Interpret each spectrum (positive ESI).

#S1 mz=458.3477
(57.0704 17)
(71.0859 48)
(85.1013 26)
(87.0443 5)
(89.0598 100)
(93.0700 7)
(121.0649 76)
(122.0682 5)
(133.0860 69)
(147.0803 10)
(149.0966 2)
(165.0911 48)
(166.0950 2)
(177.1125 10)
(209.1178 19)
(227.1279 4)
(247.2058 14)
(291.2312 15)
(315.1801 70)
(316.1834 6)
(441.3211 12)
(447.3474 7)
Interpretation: Tentatively CCCCCCCCCc1ccc(OCCOCCOCCOCCOCCO)cc1 or a related isomer (C25H44O6, [M+NH4]+). Class: Benzene and substituted derivatives. (p = 0.51). Retention time: 353 s.
Possible structures for C25H44O6 [M+NH4]+ (probability): CCCCCCC(C)(C)c1ccc(OCCOCCOCCOCCOCCO)cc1: 0.28; CCCCCCCCCc1ccc(OCCOCCOCCOCCOCCO)cc1: 0.14; not listed: 0.58
Peak assignments: 441.3211 = C25H45O6+ (loss of NH3); 315.1801 = C16H27O6+; 247.2058 = C17H27O+; 227.1279 = C12H19O4+; 209.1178 = C12H17O3+; 165.0911 = C10H13O2+; 147.0803 = C10H11O+; 121.0649 = C8H9O+; 93.0700 = C7H9+; 87.0443 = C4H7O2+; 85.1013 = C6H13+; 71.0859 = C5H11+; 57.0704 = C4H9+

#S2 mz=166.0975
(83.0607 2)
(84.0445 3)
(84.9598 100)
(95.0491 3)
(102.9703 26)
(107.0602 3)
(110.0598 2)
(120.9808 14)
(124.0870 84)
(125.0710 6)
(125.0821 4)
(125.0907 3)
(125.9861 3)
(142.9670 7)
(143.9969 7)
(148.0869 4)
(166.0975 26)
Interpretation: Tentative composition C8H12N3O+. This spectrum alone may not be enough to confirm it. Retention time: 358 s.

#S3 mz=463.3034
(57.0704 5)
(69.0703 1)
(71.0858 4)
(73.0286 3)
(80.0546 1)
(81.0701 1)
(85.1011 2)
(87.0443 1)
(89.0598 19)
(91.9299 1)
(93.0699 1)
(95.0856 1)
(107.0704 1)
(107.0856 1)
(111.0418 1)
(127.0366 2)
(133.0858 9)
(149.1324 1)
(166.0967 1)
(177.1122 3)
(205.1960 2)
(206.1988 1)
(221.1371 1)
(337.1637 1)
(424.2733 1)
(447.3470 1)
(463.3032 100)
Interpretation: Tentative composition C25H44NaO6+. (p = 0.56). Retention time: 354 s.
Possible structures for C25H44O6 [M+Na]+ (probability): CCCCCCC(C)(C)c1ccc(OCCOCCOCCOCCOCCO)cc1: 0.38; not listed: 0.62
Peak assignments: 463.3032 = C25H44NaO6+ (precursor); 205.1960 = C15H25+; 149.1324 = C11H17+; 127.0366 = C4H8NaO3+; 111.0418 = C4H8NaO2+; 107.0856 = C8H11+; 95.0856 = C7H11+; 87.0443 = C4H7O2+; 85.1011 = C6H13+; 73.0286 = C3H5O2+; 71.0858 = C5H11+; 69.0703 = C5H9+; 57.0704 = C4H9+

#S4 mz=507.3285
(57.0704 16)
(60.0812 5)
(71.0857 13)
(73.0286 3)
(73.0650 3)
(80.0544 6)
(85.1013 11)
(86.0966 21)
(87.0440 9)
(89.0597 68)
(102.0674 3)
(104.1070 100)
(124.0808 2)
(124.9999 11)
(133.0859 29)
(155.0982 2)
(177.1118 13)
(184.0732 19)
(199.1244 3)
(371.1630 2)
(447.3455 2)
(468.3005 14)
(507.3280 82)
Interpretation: By mass alone: 133.0859 C6H13O3+, 104.1070 C5H14NO+, 89.0597 C4H9O2+, 87.0440 C4H7O2+, 86.0966 C5H12N+, 85.1013 C6H13+, 71.0857 C5H11+, 60.0812 C3H10N+, 57.0704 C4H9+. Ranked ion formulas (unconfirmed): C24H47N2O9+ (80% of fragment height). Retention time: 354 s.

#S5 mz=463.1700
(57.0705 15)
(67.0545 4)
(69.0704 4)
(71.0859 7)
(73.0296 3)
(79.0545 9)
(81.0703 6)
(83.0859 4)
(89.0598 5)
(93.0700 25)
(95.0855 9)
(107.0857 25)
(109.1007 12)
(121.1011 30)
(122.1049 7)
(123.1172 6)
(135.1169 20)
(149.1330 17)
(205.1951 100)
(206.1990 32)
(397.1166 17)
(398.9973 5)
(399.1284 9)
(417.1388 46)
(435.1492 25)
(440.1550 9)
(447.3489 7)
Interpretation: By mass alone: 149.1330 C11H17+, 135.1169 C10H15+, 123.1172 C9H15+, 121.1011 C9H13+, 109.1007 C8H13+, 107.0857 C8H11+, 95.0855 C7H11+, 93.0700 C7H9+, 81.0703 C6H9+, 79.0545 C6H7+, 71.0859 C5H11+, 57.0705 C4H9+. Retention time: 360 s.

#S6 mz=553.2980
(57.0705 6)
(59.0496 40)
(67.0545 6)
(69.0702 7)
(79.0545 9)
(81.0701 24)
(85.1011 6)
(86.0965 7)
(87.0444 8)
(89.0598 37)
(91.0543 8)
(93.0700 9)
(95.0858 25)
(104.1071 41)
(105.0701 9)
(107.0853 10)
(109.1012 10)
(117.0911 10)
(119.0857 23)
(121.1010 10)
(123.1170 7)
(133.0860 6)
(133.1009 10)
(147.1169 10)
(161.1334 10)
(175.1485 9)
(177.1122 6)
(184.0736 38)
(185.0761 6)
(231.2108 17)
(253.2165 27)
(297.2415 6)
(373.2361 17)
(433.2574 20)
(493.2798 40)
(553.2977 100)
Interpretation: Losses from the precursor: C6H12O6 to 373.2361. By mass alone: 147.1169 C11H15+, 133.1009 C10H13+, 133.0860 C6H13O3+, 123.1170 C9H15+, 121.1010 C9H13+, 119.0857 C9H11+, 117.0911 C6H13O2+, 109.1012 C8H13+, 107.0853 C8H11+, 105.0701 C8H9+, 104.1071 C5H14NO+, 95.0858 C7H11+, 93.0700 C7H9+, 91.0543 C7H7+, 89.0598 C4H9O2+, 87.0444 C4H7O2+, 86.0965 C5H12N+, 85.1011 C6H13+, 81.0701 C6H9+, 79.0545 C6H7+, 69.0702 C5H9+, 67.0545 C5H7+, 59.0496 C3H7O+, 57.0705 C4H9+. Retention time: 358 s.

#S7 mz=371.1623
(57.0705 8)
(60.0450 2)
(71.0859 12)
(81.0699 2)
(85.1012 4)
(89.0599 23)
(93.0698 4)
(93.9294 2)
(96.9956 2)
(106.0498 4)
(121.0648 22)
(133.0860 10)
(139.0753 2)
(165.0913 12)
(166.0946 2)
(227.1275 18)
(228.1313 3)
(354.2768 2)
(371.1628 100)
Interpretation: By mass alone: 165.0913 C10H13O2+, 133.0860 C6H13O3+, 121.0648 C8H9O+, 106.0498 C3H8NO3+, 93.0698 C7H9+, 89.0599 C4H9O2+, 85.1012 C6H13+, 81.0699 C6H9+, 71.0859 C5H11+, 60.0450 C2H6NO+, 57.0705 C4H9+. Retention time: 357 s.

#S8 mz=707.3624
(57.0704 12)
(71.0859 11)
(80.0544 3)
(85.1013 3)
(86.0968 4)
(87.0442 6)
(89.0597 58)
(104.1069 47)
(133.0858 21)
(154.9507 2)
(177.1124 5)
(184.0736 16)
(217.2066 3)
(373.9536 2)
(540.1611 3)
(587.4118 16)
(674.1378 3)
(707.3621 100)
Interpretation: By mass alone: 133.0858 C6H13O3+, 104.1069 C5H14NO+, 89.0597 C4H9O2+, 87.0442 C4H7O2+, 86.0968 C5H12N+, 85.1013 C6H13+, 71.0859 C5H11+, 57.0704 C4H9+. Retention time: 355 s.

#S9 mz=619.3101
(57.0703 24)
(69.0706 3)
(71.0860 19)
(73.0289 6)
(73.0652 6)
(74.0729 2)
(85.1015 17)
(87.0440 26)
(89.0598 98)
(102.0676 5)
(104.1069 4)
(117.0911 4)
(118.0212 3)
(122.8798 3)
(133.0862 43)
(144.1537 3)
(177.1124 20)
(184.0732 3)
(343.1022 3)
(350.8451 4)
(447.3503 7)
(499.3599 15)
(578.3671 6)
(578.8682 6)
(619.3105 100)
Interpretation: By mass alone: 133.0862 C6H13O3+, 89.0598 C4H9O2+, 87.0440 C4H7O2+, 85.1015 C6H13+, 73.0652 C4H9O+, 73.0289 C3H5O2+, 71.0860 C5H11+, 57.0703 C4H9+. Ranked ion formulas (unconfirmed): C33H47O11+ (75% of fragment height). Retention time: 354 s.

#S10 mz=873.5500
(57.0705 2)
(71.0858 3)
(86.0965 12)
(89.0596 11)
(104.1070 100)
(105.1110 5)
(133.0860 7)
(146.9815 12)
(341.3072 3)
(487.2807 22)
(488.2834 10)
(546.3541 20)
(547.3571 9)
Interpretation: By mass alone: 133.0860 C6H13O3+, 104.1070 C5H14NO+, 89.0596 C4H9O2+, 86.0965 C5H12N+. Retention time: 357 s.

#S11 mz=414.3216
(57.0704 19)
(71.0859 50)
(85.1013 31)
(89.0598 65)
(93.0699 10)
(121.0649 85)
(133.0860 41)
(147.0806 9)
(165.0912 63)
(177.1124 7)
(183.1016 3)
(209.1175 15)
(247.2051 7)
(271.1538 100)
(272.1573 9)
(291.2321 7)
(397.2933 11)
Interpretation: Ion C23H44NO5+, likely [M+NH4]+ of C23H40O5; structure open. (p = 0.98). Retention time: 354 s.
Possible structures for C23H40O5 [M+NH4]+ (probability): CCCCCCC(C)(C)c1ccc(OCCOCCOCCOCCO)cc1: 0.30; not listed: 0.70
Peak assignments: 271.1538 = C14H23O5+; 209.1175 = C12H17O3+; 165.0912 = C10H13O2+; 147.0806 = C10H11O+; 121.0649 = C8H9O+; 93.0699 = C7H9+; 85.1013 = C6H13+; 71.0859 = C5H11+; 57.0704 = C4H9+

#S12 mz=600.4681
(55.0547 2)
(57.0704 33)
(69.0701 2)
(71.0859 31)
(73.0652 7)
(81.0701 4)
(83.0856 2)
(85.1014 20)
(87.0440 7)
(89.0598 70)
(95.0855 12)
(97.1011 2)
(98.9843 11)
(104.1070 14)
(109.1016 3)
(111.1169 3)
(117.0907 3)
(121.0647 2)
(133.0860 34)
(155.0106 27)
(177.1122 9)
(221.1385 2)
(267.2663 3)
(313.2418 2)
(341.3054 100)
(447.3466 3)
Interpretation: [M+NH4]+ of C30H62O10; probably Polidocanol, CCCCCCCCCCCCOCCOCCOCCOCCOCCOCCOCCOCCOCCO or a near isomer. (p = 0.73). Retention time: 351 s.
Possible structures for C30H62O10 [M+NH4]+ (probability): Polidocanol, CCCCCCCCCCCCOCCOCCOCCOCCOCCOCCOCCOCCOCCO: 0.73; CCCCCCCCCCCCC(O)COCCOCCOCCOCCOCCOCCOCCOCCO: 0.03; not listed: 0.24
Peak assignments: 177.1122 = C8H17O4+; 133.0860 = C6H13O3+; 95.0855 = C7H11+; 89.0598 = C4H9O2+; 87.0440 = C4H7O2+; 85.1014 = C6H13+; 73.0652 = C4H9O+; 71.0859 = C5H11+; 57.0704 = C4H9+

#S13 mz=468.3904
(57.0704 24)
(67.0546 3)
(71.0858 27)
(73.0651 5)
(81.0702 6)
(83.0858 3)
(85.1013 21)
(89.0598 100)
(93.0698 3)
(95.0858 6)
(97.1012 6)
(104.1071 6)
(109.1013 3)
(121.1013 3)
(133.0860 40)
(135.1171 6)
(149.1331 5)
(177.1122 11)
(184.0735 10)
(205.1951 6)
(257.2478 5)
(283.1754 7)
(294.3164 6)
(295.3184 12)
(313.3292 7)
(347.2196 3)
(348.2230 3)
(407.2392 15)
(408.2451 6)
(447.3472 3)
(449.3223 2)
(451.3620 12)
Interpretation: Tentatively Hexaethylene glycol monododecyl ether, CCCCCCCCCCCCOCCOCCOCCOCCOCCOCCO or a related isomer (C24H50O7, [M+NH4]+). Class: Organooxygen compounds. (p = 0.54). Retention time: 352 s.
Possible structures for C24H50O7 [M+NH4]+ (probability): Hexaethylene glycol monododecyl ether, CCCCCCCCCCCCOCCOCCOCCOCCOCCOCCO: 0.54; not listed: 0.46
Peak assignments: 451.3620 = C24H51O7+ (loss of NH3); 283.1754 = C12H27O7+; 257.2478 = C16H33O2+; 205.1951 = C15H25+; 149.1331 = C11H17+; 135.1171 = C10H15+; 97.1012 = C7H13+; 95.0858 = C7H11+; 85.1013 = C6H13+; 81.0702 = C6H9+; 73.0651 = C4H9O+; 71.0858 = C5H11+; 57.0704 = C4H9+

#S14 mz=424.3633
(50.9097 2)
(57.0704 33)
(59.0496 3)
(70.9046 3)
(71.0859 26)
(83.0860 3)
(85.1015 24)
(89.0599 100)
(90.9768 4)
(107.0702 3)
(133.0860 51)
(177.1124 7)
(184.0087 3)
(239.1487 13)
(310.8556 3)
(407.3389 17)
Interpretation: Tentatively Laureth-5, CCCCCCCCCCCCOCCOCCOCCOCCOCCO or a related isomer (C22H46O6, [M+NH4]+). Class: Organooxygen compounds. (p = 0.68). Retention time: 353 s.
Possible structures for C22H46O6 [M+NH4]+ (probability): Laureth-5, CCCCCCCCCCCCOCCOCCOCCOCCOCCO: 0.68; CCCCCC(C)CCCCCOCCOCCOCCOCCOCCO: 0.07; CCCCCCCCC(C)CCOCCOCCOCCOCCOCCO: 0.06; CCCCCCC(C)CCCCOCCOCCOCCOCCOCCO: 0.03; not listed: 0.16
Peak assignments: 239.1487 = C10H23O6+; 85.1015 = C6H13+; 71.0859 = C5H11+; 57.0704 = C4H9+

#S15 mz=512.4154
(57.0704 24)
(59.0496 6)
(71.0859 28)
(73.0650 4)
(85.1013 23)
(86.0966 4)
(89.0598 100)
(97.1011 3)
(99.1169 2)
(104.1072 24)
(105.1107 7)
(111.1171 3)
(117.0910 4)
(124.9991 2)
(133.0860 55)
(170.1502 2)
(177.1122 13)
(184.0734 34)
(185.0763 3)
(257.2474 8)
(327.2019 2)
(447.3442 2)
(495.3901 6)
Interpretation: By mass alone: 133.0860 C6H13O3+, 104.1072 C5H14NO+, 89.0598 C4H9O2+, 85.1013 C6H13+, 71.0859 C5H11+, 59.0496 C3H7O+, 57.0704 C4H9+. Retention time: 352 s.

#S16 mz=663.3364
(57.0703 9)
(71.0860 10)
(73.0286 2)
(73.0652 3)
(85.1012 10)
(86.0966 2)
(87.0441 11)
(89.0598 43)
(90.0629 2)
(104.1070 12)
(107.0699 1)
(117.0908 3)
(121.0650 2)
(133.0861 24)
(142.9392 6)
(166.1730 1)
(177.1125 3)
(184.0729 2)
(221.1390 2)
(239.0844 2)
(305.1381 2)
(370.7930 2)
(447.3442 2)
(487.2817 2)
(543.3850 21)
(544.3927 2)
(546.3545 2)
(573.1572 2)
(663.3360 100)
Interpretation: By mass alone: 133.0861 C6H13O3+, 121.0650 C8H9O+, 117.0908 C6H13O2+, 104.1070 C5H14NO+, 89.0598 C4H9O2+, 87.0441 C4H7O2+, 85.1012 C6H13+, 73.0652 C4H9O+, 71.0860 C5H11+, 57.0703 C4H9+. Retention time: 354 s.

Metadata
Organism or sample type: Homo sapiens
Instrument: Q Exactive
Preparation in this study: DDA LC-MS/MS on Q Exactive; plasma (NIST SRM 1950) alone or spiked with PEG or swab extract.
Run details: method: DDA, Q Exactive; treatment: spiked with swab extract; material: plasma (NIST SRM 1950)
Dataset: KendrickMassFilter EvaluationDataset PUBLIC
